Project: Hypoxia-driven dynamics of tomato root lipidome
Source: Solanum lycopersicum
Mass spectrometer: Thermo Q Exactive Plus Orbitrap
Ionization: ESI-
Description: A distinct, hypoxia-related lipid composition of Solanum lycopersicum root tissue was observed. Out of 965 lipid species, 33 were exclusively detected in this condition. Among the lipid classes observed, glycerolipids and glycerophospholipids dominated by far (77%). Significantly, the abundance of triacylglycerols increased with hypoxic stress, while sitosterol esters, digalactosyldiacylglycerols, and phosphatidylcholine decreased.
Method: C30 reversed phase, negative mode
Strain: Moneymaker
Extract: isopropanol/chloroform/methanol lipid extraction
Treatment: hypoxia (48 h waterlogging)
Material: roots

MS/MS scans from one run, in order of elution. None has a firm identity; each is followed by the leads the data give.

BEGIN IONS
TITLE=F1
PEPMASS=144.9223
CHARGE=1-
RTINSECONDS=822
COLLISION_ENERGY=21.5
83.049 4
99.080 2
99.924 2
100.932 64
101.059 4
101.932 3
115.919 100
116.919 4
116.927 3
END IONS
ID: Reads as inorganic or metal-containing ion. Confidence 0.80.

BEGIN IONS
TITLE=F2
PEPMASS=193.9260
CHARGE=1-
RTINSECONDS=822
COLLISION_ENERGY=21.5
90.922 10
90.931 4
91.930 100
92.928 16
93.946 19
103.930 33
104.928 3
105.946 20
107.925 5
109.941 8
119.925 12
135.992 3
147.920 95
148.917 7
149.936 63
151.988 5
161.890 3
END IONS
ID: Reads as inorganic or metal-containing ion. Confidence 0.80.

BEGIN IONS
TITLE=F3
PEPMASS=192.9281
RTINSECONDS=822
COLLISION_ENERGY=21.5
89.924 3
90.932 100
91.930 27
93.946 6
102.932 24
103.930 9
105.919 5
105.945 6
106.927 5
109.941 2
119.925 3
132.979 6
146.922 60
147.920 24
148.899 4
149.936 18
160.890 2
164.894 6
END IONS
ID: Reads as inorganic or metal-containing ion. Confidence 0.80.

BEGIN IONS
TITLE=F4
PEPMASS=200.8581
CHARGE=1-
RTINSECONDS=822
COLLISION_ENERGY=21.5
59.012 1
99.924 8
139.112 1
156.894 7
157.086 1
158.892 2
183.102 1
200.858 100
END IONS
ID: Reads as inorganic or metal-containing ion. Confidence 0.80.

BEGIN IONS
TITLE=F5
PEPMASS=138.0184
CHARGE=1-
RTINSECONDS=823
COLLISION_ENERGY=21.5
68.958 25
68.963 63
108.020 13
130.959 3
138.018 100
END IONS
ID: Reads as inorganic or metal-containing ion. This scan alone may not settle the call. Confidence 0.78.

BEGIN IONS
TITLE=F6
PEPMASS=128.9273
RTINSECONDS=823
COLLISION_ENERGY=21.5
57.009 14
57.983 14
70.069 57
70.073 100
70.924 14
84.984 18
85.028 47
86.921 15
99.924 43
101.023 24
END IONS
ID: Reads as inorganic or metal-containing ion. This scan alone may not settle the call. Confidence 0.78. The spectrum may be mixed.

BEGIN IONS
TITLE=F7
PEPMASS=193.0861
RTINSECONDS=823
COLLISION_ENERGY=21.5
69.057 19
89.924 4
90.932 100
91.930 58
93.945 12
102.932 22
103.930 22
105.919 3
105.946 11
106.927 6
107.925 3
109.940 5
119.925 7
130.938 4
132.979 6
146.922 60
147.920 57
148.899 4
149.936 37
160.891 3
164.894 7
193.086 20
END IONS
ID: Reads as inorganic or metal-containing ion. Confidence 0.80. The spectrum may be mixed.

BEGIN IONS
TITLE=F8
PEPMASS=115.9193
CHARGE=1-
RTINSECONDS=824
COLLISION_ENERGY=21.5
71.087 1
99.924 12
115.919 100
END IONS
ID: Reads as inorganic or metal-containing ion. This scan alone may not settle the call. Confidence 0.78.
